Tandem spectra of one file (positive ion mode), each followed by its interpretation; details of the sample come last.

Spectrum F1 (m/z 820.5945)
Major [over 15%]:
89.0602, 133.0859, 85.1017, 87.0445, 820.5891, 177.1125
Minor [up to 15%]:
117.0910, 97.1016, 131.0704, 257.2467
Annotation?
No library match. No formula scored well. By mass alone: 133.0859 C6H13O3+, 131.0704 C6H11O3+, 117.0910 C6H13O2+, 97.1016 C7H13+, 89.0602 C4H9O2+, 87.0445 C4H7O2+. Often a marker: 133.0859 (polyethylene glycol unit), 89.0602 (polyethylene glycol unit); isomers are possible. Eluted at 418 s.

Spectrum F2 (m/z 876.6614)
Major [over 15%]:
117.0912 [C6H13O2+], 99.0808 [C6H11O+], 175.1328 [C9H19O3+], 115.0756 [C6H11O2+], 157.1223 [C9H17O2+], 215.1643 [C12H23O3+], 87.0446 [C4H7O2+], 85.0653 [C5H9O+], 233.1747 [C12H25O4+], 81.0704 [C6H9+]
Annotation?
Ion C44H94NO15+, likely [M+NH4]+ of C44H90O15; structure open. Eluted at 403 s.

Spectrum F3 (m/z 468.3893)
Major [over 15%]:
89.0602, 133.0860, 451.3627 [C24H51O7+ loss of NH3], 177.1121, 85.1017 [C6H13+]
Minor [up to 15%]:
283.1749 [C12H27O7+], 257.2473 [C16H33O2+], 97.1016 [C7H13+]
What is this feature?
Ion C24H54NO7+, likely [M+NH4]+ of C24H50O7; structure open. Eluted at 420 s.
Possible structures for C24H50O7 [M+NH4]+ (probability): Hexaethylene glycol monododecyl ether, CCCCCCCCCCCCOCCOCCOCCOCCOCCOCCO 0.38; CCCCCCCCCCC(C)OCCOCCOCCOCCOCCOCCO (in silico) 0.05; none of these 0.57

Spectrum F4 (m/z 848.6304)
Major [over 15%]:
117.0912 [C6H13O2+], 175.1329 [C9H19O3+], 115.0757 [C6H11O2+], 99.0808 [C6H11O+], 157.1224 [C9H17O2+]
Minor [up to 15%]:
233.1743 [C12H25O4+], 87.0445 [C4H7O2+], 85.0654 [C5H9O+], 127.1121 [C8H15O+], 81.0705 [C6H9+]
What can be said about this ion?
[M+NH4]+ of C42H86O15; best candidate, uncertain: CC(O)COC(C)COC(C)COC(C)COC(C)COC(C)COC(C)COC(C)COC(C)COC(C)COC(C)COC(C)COC(C)COC(C)CO. Class: Organooxygen compounds. Eluted at 412 s.
Possible structures for C42H86O15 [M+NH4]+ (probability): CC(O)COC(C)COC(C)COC(C)COC(C)COC(C)COC(C)COC(C)COC(C)COC(C)COC(C)COC(C)COC(C)COC(C)CO 0.53; OCCCOCCCOCCCOCCCOCCCOCCCOCCCOCCCOCCCOCCCOCCCOCCCOCCCOCCCO 0.08; none of these 0.39

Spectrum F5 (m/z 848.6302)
Major [over 15%]:
117.0912 [C6H13O2+], 99.0808 [C6H11O+], 115.0756 [C6H11O2+], 175.1328 [C9H19O3+], 157.1222 [C9H17O2+], 215.1638 [C12H23O3+]
Minor [up to 15%]:
233.1744 [C12H25O4+], 85.0653 [C5H9O+], 97.0652 [C6H9O+], 127.1119 [C8H15O+]
Annotation?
[M+NH4]+ of C42H86O15; best candidate, uncertain: CC(O)COC(C)COC(C)COC(C)COC(C)COC(C)COC(C)COC(C)COC(C)COC(C)COC(C)COC(C)COC(C)COC(C)CO. Class: Organooxygen compounds. Eluted at 406 s.
Possible structures for C42H86O15 [M+NH4]+ (probability): CC(O)COC(C)COC(C)COC(C)COC(C)COC(C)COC(C)COC(C)COC(C)COC(C)COC(C)COC(C)COC(C)COC(C)CO 0.54; OCCCOCCCOCCCOCCCOCCCOCCCOCCCOCCCOCCCOCCCOCCCOCCCOCCCOCCCO 0.08; none of these 0.38

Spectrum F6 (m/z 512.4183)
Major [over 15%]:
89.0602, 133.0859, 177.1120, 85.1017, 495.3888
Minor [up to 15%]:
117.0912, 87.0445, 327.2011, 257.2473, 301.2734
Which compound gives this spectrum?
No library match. No formula scored well. By mass alone: 133.0859 C6H13O3+, 117.0912 C6H13O2+, 89.0602 C4H9O2+, 87.0445 C4H7O2+, 85.1017 C6H13+. Often a marker: 133.0859 (polyethylene glycol unit), 89.0602 (polyethylene glycol unit); isomers are possible. Eluted at 419 s.

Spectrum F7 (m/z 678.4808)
Major [over 15%]:
89.0602 [C4H9O2+], 133.0859 [C6H13O3+], 291.2315 [C19H31O2+], 87.0446 [C4H7O2+], 247.2054 [C17H27O+], 177.1122 [C8H17O4+], 85.1017 [C6H13+], 121.0650 [C8H9O+]
Minor [up to 15%]:
147.0803 [C10H11O+], 165.0908 [C10H13O2+]
Annotation?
Tentatively CCCCCCCCCc1ccc(OCCOCCOCCOCCOCCOCCOCCOCCOCCOCCO)cc1 or a related isomer (C35H64O11, [M+NH4]+). Eluted at 412 s.
Possible structures for C35H64O11 [M+NH4]+ (probability): CCCCCCCCCc1ccc(OCCOCCOCCOCCOCCOCCOCCOCCOCCOCCO)cc1 0.18; CCCCCCC(C)(C)c1ccc(OCCOCCOCCOCCOCCOCCOCCOCCOCCOCCO)cc1 0.14; CC(C)CC(C)CC(C)c1ccc(OCCOCCOCCOCCOCCOCCOCCOCCOCCOCCO)cc1 0.06; none of these 0.62

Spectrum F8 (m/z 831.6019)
Major [over 15%]:
117.0912 [C6H13O2+], 99.0808 [C6H11O+], 115.0756 [C6H11O2+], 175.1329 [C9H19O3+], 85.0653 [C5H9O+], 157.1222 [C9H17O2+], 81.0703 [C6H9+], 97.0654 [C6H9O+], 155.1064 [C9H15O2+]
Minor [up to 15%]:
215.1630
Annotation?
[M+H]+ of C42H86O15; best candidate, uncertain: CC(O)COC(C)COC(C)COC(C)COC(C)COC(C)COC(C)COC(C)COC(C)COC(C)COC(C)COC(C)COC(C)COC(C)CO. Eluted at 405 s.
Possible structures for C42H86O15 [M+H]+ (probability): CC(O)COC(C)COC(C)COC(C)COC(C)COC(C)COC(C)COC(C)COC(C)COC(C)COC(C)COC(C)COC(C)COC(C)CO 0.70; OCCCOCCCOCCCOCCCOCCCOCCCOCCCOCCCOCCCOCCCOCCCOCCCOCCCOCCCO 0.03; none of these 0.27

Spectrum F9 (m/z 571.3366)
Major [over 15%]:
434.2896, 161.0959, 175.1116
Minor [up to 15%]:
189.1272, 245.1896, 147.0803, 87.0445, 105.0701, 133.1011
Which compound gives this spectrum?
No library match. Ranked ion formulas (unconfirmed): C32H47N2O7+ 0.20. By mass alone: 87.0445 C4H7O2+. Eluted at 409 s.

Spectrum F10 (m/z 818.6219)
Major [over 15%]:
117.0912 [C6H13O2+], 175.1327 [C9H19O3+], 99.0808 [C6H11O+], 115.0756 [C6H11O2+], 157.1222 [C9H17O2+], 233.1745 [C12H25O4+]
Minor [up to 15%]:
215.1642 [C12H23O3+], 85.0654 [C5H9O+], 87.0445 [C4H7O2+], 81.0705 [C6H9+]
Identity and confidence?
Tentative composition C41H88NO14+. Eluted at 395 s.

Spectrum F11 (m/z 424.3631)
Major [over 15%]:
89.0602, 133.0859, 407.3365 [C22H47O6+ loss of NH3], 239.1487 [C10H23O6+], 85.1017 [C6H13+]
Minor [up to 15%]:
177.1121, 257.2473
Which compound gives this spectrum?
Tentatively Laureth-5, CCCCCCCCCCCCOCCOCCOCCOCCOCCO or a related isomer (C22H46O6, [M+NH4]+). Class: Organooxygen compounds. Eluted at 420 s.
Possible structures for C22H46O6 [M+NH4]+ (probability): Laureth-5, CCCCCCCCCCCCOCCOCCOCCOCCOCCO 0.68; none of these 0.32

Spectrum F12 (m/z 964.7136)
Major [over 15%]:
117.0912 [C6H13O2+], 175.1328 [C9H19O3+], 115.0756 [C6H11O2+], 99.0808 [C6H11O+]
Minor [up to 15%]:
157.1222 [C9H17O2+], 233.1745 [C12H25O4+], 87.0446 [C4H7O2+], 97.0652 [C6H9O+], 101.0964 [C6H13O+], 81.0704 [C6H9+]
Best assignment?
[M+NH4]+ of C48H98O17, probably CC(O)COC(C)COC(C)COC(C)COC(C)COC(C)COC(C)COC(C)COC(C)COC(C)COC(C)COC(C)COC(C)COC(C)COC(C)COC(C)CO. Eluted at 413 s.
Possible structures for C48H98O17 [M+NH4]+ (probability): CC(O)COC(C)COC(C)COC(C)COC(C)COC(C)COC(C)COC(C)COC(C)COC(C)COC(C)COC(C)COC(C)COC(C)COC(C)COC(C)CO 0.71; OCCCOCCCOCCCOCCCOCCCOCCCOCCCOCCCOCCCOCCCOCCCOCCCOCCCOCCCOCCCOCCCO 0.09; none of these 0.20

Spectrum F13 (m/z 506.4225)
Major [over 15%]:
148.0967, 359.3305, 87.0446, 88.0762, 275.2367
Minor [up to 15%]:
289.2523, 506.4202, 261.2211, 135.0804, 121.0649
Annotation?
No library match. Ranked ion formulas (unconfirmed): C28H60NO4S+ 0.61. If C28H60NO4S+: fragment formulas: 359.3305 C25H43O+, 275.2367 C19H31O+, 261.2211 C18H29O+, 148.0967 C6H14NO3+, 135.0804 C9H11O+, 121.0649 C8H9O+, 88.0762 C4H10NO+, 87.0446 C4H7O2+. Eluted at 408 s.

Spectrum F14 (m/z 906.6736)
Major [over 15%]:
117.0912 [C6H13O2+], 175.1327 [C9H19O3+], 115.0756 [C6H11O2+], 135.0804 [C9H11O+], 99.0808 [C6H11O+], 157.1223 [C9H17O2+]
Minor [up to 15%]:
233.1743 [C12H25O4+], 85.0653 [C5H9O+], 97.0651 [C6H9O+], 227.0832
Identity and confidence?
Ion C45H96NO16+, likely [M+NH4]+ of C45H92O16; structure open. Eluted at 416 s.
Possible structures for C45H92O16 [M+NH4]+ (probability): CC(O)COC(C)COC(C)COC(C)COC(C)COC(C)COC(C)COC(C)COC(C)COC(C)COC(C)COC(C)COC(C)COC(C)COC(C)CO 0.47; OCCCOCCCOCCCOCCCOCCCOCCCOCCCOCCCOCCCOCCCOCCCOCCCOCCCOCCCOCCCO (in silico) 0.03; none of these 0.50

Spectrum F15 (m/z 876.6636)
Major [over 15%]:
117.0912 [C6H13O2+], 99.0808 [C6H11O+], 175.1327 [C9H19O3+], 115.0755 [C6H11O2+], 157.1222 [C9H17O2+], 85.0653 [C5H9O+], 233.1744 [C12H25O4+], 87.0445 [C4H7O2+]
Minor [up to 15%]:
215.1639 [C12H23O3+], 127.1117 [C8H15O+]
Best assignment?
Ion C44H94NO15+, likely [M+NH4]+ of C44H90O15; structure open. Eluted at 403 s.

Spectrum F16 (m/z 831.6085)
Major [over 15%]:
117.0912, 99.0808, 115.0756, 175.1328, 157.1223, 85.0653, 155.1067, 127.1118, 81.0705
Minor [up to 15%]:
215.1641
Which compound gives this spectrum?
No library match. No formula scored well. By mass alone: 157.1223 C9H17O2+, 155.1067 C9H15O2+, 127.1118 C8H15O+, 117.0912 C6H13O2+, 115.0756 C6H11O2+, 99.0808 C6H11O+, 85.0653 C5H9O+. Eluted at 404 s.

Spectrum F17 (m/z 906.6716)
Major [over 15%]:
117.0912 [C6H13O2+], 99.0808 [C6H11O+], 175.1328 [C9H19O3+], 115.0756 [C6H11O2+], 157.1223 [C9H17O2+], 85.0653 [C5H9O+], 233.1744 [C12H25O4+]
Minor [up to 15%]:
127.1119 [C8H15O+], 215.1642 [C12H23O3+], 81.0705 [C6H9+]
What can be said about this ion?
Ion C45H96NO16+, likely [M+NH4]+ of C45H92O16; structure open. Eluted at 412 s.
Possible structures for C45H92O16 [M+NH4]+ (probability): CC(O)COC(C)COC(C)COC(C)COC(C)COC(C)COC(C)COC(C)COC(C)COC(C)COC(C)COC(C)COC(C)COC(C)COC(C)CO 0.47; OCCCOCCCOCCCOCCCOCCCOCCCOCCCOCCCOCCCOCCCOCCCOCCCOCCCOCCCOCCCO (in silico) 0.03; none of these 0.50

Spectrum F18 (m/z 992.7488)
Major [over 15%]:
117.0912 [C6H13O2+], 175.1328 [C9H19O3+], 99.0808 [C6H11O+], 115.0756 [C6H11O2+], 87.0446 [C4H7O2+], 157.1222 [C9H17O2+]
Minor [up to 15%]:
233.1744 [C12H25O4+], 81.0705 [C6H9+], 101.0965 [C6H13O+], 215.1642 [C12H23O3+]
Identity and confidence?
Tentative composition C50H106NO17+. Eluted at 412 s.

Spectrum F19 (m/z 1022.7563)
Major [over 15%]:
117.0911 [C6H13O2+], 175.1327 [C9H19O3+], 115.0755 [C6H11O2+], 99.0808 [C6H11O+]
Minor [up to 15%]:
87.0445 [C4H7O2+], 233.1745 [C12H25O4+], 157.1222 [C9H17O2+], 97.0652 [C6H9O+], 101.0964 [C6H13O+], 81.0704 [C6H9+]
Annotation?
[M+NH4]+ of C51H104O18; best candidate, uncertain: CC(O)COC(C)COC(C)COC(C)COC(C)COC(C)COC(C)COC(C)COC(C)COC(C)COC(C)COC(C)COC(C)COC(C)COC(C)COC(C)COC(C)CO. Eluted at 416 s.
Possible structures for C51H104O18 [M+NH4]+ (probability): CC(O)COC(C)COC(C)COC(C)COC(C)COC(C)COC(C)COC(C)COC(C)COC(C)COC(C)COC(C)COC(C)COC(C)COC(C)COC(C)COC(C)CO 0.61; none of these 0.39

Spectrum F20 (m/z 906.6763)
Major [over 15%]:
117.0912 [C6H13O2+], 135.0804 [C9H11O+], 175.1329 [C9H19O3+], 115.0756 [C6H11O2+], 99.0808 [C6H11O+], 157.1222 [C9H17O2+], 227.0831
Minor [up to 15%]:
233.1741 [C12H25O4+], 97.0651 [C6H9O+], 101.0965 [C6H13O+]
Which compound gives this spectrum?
Ion C45H96NO16+, likely [M+NH4]+ of C45H92O16; structure open. Eluted at 417 s.
Possible structures for C45H92O16 [M+NH4]+ (probability): CC(O)COC(C)COC(C)COC(C)COC(C)COC(C)COC(C)COC(C)COC(C)COC(C)COC(C)COC(C)COC(C)COC(C)COC(C)CO 0.47; OCCCOCCCOCCCOCCCOCCCOCCCOCCCOCCCOCCCOCCCOCCCOCCCOCCCOCCCOCCCO (in silico) 0.03; none of these 0.50

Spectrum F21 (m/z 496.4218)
Major [over 15%]:
89.0602, 451.3626 [C24H51O7+ loss of C2H7N], 133.0859, 496.4205 [C26H58NO7+ precursor], 283.1750 [C12H27O7+], 177.1121
Minor [up to 15%]:
85.1017 [C6H13+], 257.2473 [C16H33O2+], 301.2734, 117.0913 [C6H13O2+]
What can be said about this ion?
Tentatively 3,6,9,12,15,18-Hexaoxadotriacontan-1-ol, CCCCCCCCCCCCCCOCCOCCOCCOCCOCCOCCO or a related isomer (C26H54O7, [M+NH4]+). Eluted at 419 s.
Possible structures for C26H54O7 [M+NH4]+ (probability): 3,6,9,12,15,18-Hexaoxadotriacontan-1-ol, CCCCCCCCCCCCCCOCCOCCOCCOCCOCCOCCO 0.60; none of these 0.40

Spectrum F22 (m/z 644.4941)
Major [over 15%]:
89.0602 [C4H9O2+], 133.0859 [C6H13O3+], 177.1120 [C8H17O4+], 85.1017 [C6H13+]
Minor [up to 15%]:
117.0911 [C6H13O2+], 257.2471 [C16H33O2+], 87.0445 [C4H7O2+], 627.4673 [C32H67O11+ loss of NH3], 301.2734 [C18H37O3+], 97.1016 [C7H13+]
Best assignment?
Tentatively CCCCCCCCCCCCOCCOCCOCCOCCOCCOCCOCCOCCOCCOCCO or a related isomer (C32H66O11, [M+NH4]+). Eluted at 416 s.
Possible structures for C32H66O11 [M+NH4]+ (probability): CCCCCCCCCCCCOCCOCCOCCOCCOCCOCCOCCOCCOCCOCCO 0.67; CC(C)CC(C)CC(CC(C)C)OCCOCCOCCOCCOCCOCCOCCOCCOCCOCCO 0.03; none of these 0.30

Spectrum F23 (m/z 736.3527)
Major [over 15%]:
229.1796 [C13H25O3+], 149.0232 [C8H5O3+], 193.0494 [C10H9O4+], 89.0602 [C4H9O2+]
Minor [up to 15%]:
377.1953 [C21H29O6+], 85.1017 [C6H13+], 473.1439 [C24H25O10+], 465.2478 [C25H37O8+], 199.1690 [C12H23O2+], 281.1018 [C14H17O6+]
What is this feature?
Ion C37H54NO14+, likely [M+NH4]+ of C37H50O14; structure open. Another ion of the same compound would help confirm this. Eluted at 401 s.

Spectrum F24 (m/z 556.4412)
Major [over 15%]:
89.0602 [C4H9O2+], 133.0859 [C6H13O3+], 177.1121 [C8H17O4+], 85.1017 [C6H13+]
Minor [up to 15%]:
539.4152 [C28H59O9+ loss of NH3], 257.2473 [C16H33O2+], 117.0912 [C6H13O2+], 371.2273 [C16H35O9+], 301.2733 [C18H37O3+], 87.0446 [C4H7O2+]
What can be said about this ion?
Tentatively Octaethylene glycol monododecyl ether, CCCCCCCCCCCCOCCOCCOCCOCCOCCOCCOCCOCCO or a related isomer (C28H58O9, [M+NH4]+). Eluted at 419 s.
Possible structures for C28H58O9 [M+NH4]+ (probability): Octaethylene glycol monododecyl ether, CCCCCCCCCCCCOCCOCCOCCOCCOCCOCCOCCOCCO 0.58; none of these 0.42

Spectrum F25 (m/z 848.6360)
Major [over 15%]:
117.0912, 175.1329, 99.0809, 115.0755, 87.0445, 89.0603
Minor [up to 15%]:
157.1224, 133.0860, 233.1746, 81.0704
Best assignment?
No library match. No formula scored well. By mass alone: 157.1224 C9H17O2+, 133.0860 C6H13O3+, 117.0912 C6H13O2+, 115.0755 C6H11O2+, 99.0809 C6H11O+, 87.0445 C4H7O2+, 81.0704 C6H9+. Eluted at 415 s.

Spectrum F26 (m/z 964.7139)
Major [over 15%]:
117.0912 [C6H13O2+], 115.0756 [C6H11O2+], 99.0809 [C6H11O+], 175.1328 [C9H19O3+], 157.1223 [C9H17O2+]
Minor [up to 15%]:
233.1744 [C12H25O4+], 97.0652 [C6H9O+], 87.0446 [C4H7O2+], 85.0654 [C5H9O+], 215.1641 [C12H23O3+]
Identity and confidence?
[M+NH4]+ of C48H98O17, probably CC(O)COC(C)COC(C)COC(C)COC(C)COC(C)COC(C)COC(C)COC(C)COC(C)COC(C)COC(C)COC(C)COC(C)COC(C)COC(C)CO. Eluted at 420 s.
Possible structures for C48H98O17 [M+NH4]+ (probability): CC(O)COC(C)COC(C)COC(C)COC(C)COC(C)COC(C)COC(C)COC(C)COC(C)COC(C)COC(C)COC(C)COC(C)COC(C)COC(C)CO 0.71; OCCCOCCCOCCCOCCCOCCCOCCCOCCCOCCCOCCCOCCCOCCCOCCCOCCCOCCCOCCCOCCCO 0.09; none of these 0.20

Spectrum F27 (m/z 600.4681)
Major [over 15%]:
89.0602 [C4H9O2+], 133.0858 [C6H13O3+], 85.1017 [C6H13+], 177.1119 [C8H17O4+]
Minor [up to 15%]:
257.2472 [C16H33O2+], 117.0911 [C6H13O2+], 583.4412 [C30H63O10+ loss of NH3], 87.0445 [C4H7O2+], 301.2734 [C18H37O3+]
Annotation?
Tentatively CCCCCCCCCCOCC(C)OCC(C)OCCOCCOCCOCCOCCOCCOCCO or a related isomer (C30H62O10, [M+NH4]+). Eluted at 416 s.
Possible structures for C30H62O10 [M+NH4]+ (probability): CCCCCCCCCCOCC(C)OCC(C)OCCOCCOCCOCCOCCOCCOCCO 0.50; Polidocanol, CCCCCCCCCCCCOCCOCCOCCOCCOCCOCCOCCOCCOCCO 0.03; none of these 0.47

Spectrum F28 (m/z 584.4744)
Major [over 15%]:
89.0602 [C4H9O2+], 133.0859 [C6H13O3+], 584.4726 [C30H66NO9+ precursor], 177.1120 [C8H17O4+], 539.4149 [C28H59O9+ loss of C2H7N], 85.1017 [C6H13+]
Minor [up to 15%]:
257.2472 [C16H33O2+], 301.2732 [C18H37O3+], 117.0912 [C6H13O2+], 371.2273 [C16H35O9+]
Identity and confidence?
Tentatively CCCCCCCCCCCCCCOCCOCCOCCOCCOCCOCCOCCOCCO or a related isomer (C30H62O9, [M+NH4]+). Eluted at 418 s.
Possible structures for C30H62O9 [M+NH4]+ (probability): CCCCCCCCCCCCCCOCCOCCOCCOCCOCCOCCOCCOCCO 0.63; none of these 0.37

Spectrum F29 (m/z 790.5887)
Major [over 15%]:
117.0912 [C6H13O2+], 99.0808 [C6H11O+], 175.1329 [C9H19O3+], 115.0756 [C6H11O2+], 157.1223 [C9H17O2+], 85.0653 [C5H9O+], 233.1747 [C12H25O4+], 215.1642 [C12H23O3+], 127.1119 [C8H15O+]
Minor [up to 15%]:
81.0705 [C6H9+]
Best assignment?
Ion C39H84NO14+, likely [M+NH4]+ of C39H80O14; structure open. Eluted at 400 s.
Possible structures for C39H80O14 [M+NH4]+ (probability): CC(O)COC(C)COC(C)COC(C)COC(C)COC(C)COC(C)COC(C)COC(C)COC(C)COC(C)COC(C)COC(C)CO 0.28; none of these 0.72

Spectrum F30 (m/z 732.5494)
Major [over 15%]:
117.0912 [C6H13O2+], 99.0808 [C6H11O+], 175.1327 [C9H19O3+], 115.0755 [C6H11O2+], 157.1222 [C9H17O2+], 233.1744 [C12H25O4+], 85.0653 [C5H9O+], 215.1640 [C12H23O3+]
Minor [up to 15%]:
127.1117 [C8H15O+], 81.0703 [C6H9+]
What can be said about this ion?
[M+NH4]+ of C36H74O13; best candidate, uncertain: PPG (12), CC(O)COC(C)COC(C)COC(C)COC(C)COC(C)COC(C)COC(C)COC(C)COC(C)COC(C)COC(C)CO. Eluted at 395 s.
Possible structures for C36H74O13 [M+NH4]+ (probability): PPG (12), CC(O)COC(C)COC(C)COC(C)COC(C)COC(C)COC(C)COC(C)COC(C)COC(C)COC(C)COC(C)CO 0.53; none of these 0.47

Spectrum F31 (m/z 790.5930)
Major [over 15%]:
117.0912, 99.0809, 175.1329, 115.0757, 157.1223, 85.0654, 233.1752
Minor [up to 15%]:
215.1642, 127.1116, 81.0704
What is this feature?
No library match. No formula scored well. By mass alone: 157.1223 C9H17O2+, 127.1116 C8H15O+, 117.0912 C6H13O2+, 115.0757 C6H11O2+, 99.0809 C6H11O+. Eluted at 403 s.

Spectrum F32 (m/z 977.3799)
Major [over 15%]:
977.3790 [C49H62NaO19+ precursor], 229.1799 [C13H25O3+], 601.1895 [C28H34NaO13+], 365.1188, 749.2056, 149.0233 [C8H5O3+]
Minor [up to 15%]:
85.1017 [C6H13+], 193.0492 [C10H9O4+], 89.0602 [C4H9O2+], 347.1104 [C16H20NaO7+]
Which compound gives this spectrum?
Tentative composition C49H62NaO19+. Another ion of the same compound would help confirm this. Eluted at 409 s.

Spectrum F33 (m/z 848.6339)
Major [over 15%]:
117.0913 [C6H13O2+], 175.1328 [C9H19O3+], 99.0809 [C6H11O+], 115.0756 [C6H11O2+], 157.1222 [C9H17O2+], 233.1745 [C12H25O4+]
Minor [up to 15%]:
85.0653 [C5H9O+], 127.1117 [C8H15O+], 215.1643 [C12H23O3+], 87.0446 [C4H7O2+]
Which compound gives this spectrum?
[M+NH4]+ of C42H86O15; best candidate, uncertain: CC(O)COC(C)COC(C)COC(C)COC(C)COC(C)COC(C)COC(C)COC(C)COC(C)COC(C)COC(C)COC(C)COC(C)CO. Eluted at 411 s.
Possible structures for C42H86O15 [M+NH4]+ (probability): CC(O)COC(C)COC(C)COC(C)COC(C)COC(C)COC(C)COC(C)COC(C)COC(C)COC(C)COC(C)COC(C)COC(C)CO 0.54; OCCCOCCCOCCCOCCCOCCCOCCCOCCCOCCCOCCCOCCCOCCCOCCCOCCCOCCCO 0.08; none of these 0.38

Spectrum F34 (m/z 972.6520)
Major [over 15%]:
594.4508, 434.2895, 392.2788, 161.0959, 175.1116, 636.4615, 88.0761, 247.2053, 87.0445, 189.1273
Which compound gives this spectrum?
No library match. No formula scored well. By mass alone: 88.0761 C4H10NO+, 87.0445 C4H7O2+. Eluted at 395 s.

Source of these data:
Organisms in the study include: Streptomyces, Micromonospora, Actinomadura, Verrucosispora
Mass spectrometer: Q Exactive
Method: Q Exactive, C18, positive mode
Material: bacterial culture crude extract
Time: 7 days
Extract: ethyl acetate
Medium: medium A1
Strain: PTE-001
Dataset: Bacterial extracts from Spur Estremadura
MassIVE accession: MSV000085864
